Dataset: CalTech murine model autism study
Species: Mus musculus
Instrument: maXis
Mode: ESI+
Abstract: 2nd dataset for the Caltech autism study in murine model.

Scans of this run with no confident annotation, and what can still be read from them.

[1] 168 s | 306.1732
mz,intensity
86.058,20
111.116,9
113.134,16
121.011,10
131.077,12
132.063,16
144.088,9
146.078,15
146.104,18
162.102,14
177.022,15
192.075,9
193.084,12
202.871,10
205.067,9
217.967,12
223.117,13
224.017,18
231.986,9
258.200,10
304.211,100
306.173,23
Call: By mass alone: 162.102 C9H12N3+, 111.116 C8H15+. No formula scored well. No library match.

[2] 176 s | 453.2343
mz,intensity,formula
137.045,27,
191.054,4,C7H11O6+
209.066,42,
210.070,4,
321.193,100,C18H27NO4+•
322.197,12,
Call: Likely formula C21H32N4O7 ([M+H]+, ion C21H33N4O7+).
Candidates for C21H32N4O7 [M+H]+, with the chance of each: CCCCCCCCOC(=O)CCn1cnc2c(ncn2C2OC(CO)C(O)C2O)c1=O (in silico) (21%) | none of these (79%)

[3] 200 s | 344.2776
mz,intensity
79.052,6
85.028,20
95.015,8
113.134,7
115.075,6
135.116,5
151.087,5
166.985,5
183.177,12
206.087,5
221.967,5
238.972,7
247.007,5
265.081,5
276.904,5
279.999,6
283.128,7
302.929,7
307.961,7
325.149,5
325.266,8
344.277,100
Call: The ion is C19H38NO4+. This scan alone may not settle the call.

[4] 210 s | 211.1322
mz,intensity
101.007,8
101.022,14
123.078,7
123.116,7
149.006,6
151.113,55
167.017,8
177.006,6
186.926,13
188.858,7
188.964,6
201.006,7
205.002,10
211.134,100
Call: By mass alone: 123.116 C9H15+, 101.022 C4H5O3+. No formula scored well. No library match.

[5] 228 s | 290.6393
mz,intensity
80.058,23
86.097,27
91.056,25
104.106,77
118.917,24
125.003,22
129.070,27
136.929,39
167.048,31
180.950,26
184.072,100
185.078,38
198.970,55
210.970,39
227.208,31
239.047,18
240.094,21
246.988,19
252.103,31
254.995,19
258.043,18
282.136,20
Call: By mass alone: 86.097 C5H12N+. No formula scored well. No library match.

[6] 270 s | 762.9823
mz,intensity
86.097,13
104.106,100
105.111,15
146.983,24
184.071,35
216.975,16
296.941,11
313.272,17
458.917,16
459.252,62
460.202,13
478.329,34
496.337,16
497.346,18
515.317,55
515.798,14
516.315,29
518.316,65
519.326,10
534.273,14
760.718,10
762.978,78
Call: By mass alone: 104.106 C5H14NO+, 86.097 C5H12N+. No formula scored well. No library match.

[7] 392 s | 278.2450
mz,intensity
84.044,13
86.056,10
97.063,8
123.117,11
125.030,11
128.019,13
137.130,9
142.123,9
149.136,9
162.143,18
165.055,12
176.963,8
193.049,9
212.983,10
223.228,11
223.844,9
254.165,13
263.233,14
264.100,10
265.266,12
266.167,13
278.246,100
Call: Best ion formula, uncertain: C16H33NNaO+. This ion alone may not settle the call.

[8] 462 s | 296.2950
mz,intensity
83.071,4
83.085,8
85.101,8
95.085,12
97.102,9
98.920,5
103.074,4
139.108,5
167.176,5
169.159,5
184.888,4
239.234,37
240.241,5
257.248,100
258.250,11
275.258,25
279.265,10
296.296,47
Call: Best ion formula, uncertain: C19H38NO+. This scan alone may not settle the call. Some main peaks are unassigned, so the spectrum may be mixed.

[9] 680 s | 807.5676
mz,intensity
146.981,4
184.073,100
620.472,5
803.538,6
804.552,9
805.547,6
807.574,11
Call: Probably PC 38:6, C46H80NO8P, as [M+H]+. The selected precursor is its M+1 isotope peak.

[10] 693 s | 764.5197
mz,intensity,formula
121.095,5,
131.085,6,C10H11+
133.105,5,
157.100,7,C12H13+
184.072,49,C5H15NO4P+
184.889,9,
239.235,6,C16H31O+
311.209,5,
356.288,6,
600.503,6,
604.948,6,
615.441,5,
623.503,100,C41H67O4+
623.658,6,
624.509,42,
625.522,17,
626.521,22,
760.562,7,
761.600,9,
762.508,18,
762.586,5,
764.517,49,C43H75NO8P+ precursor
Call: Best ion formula, uncertain: C43H75NO8P+. Likely class: Glycerophospholipids.
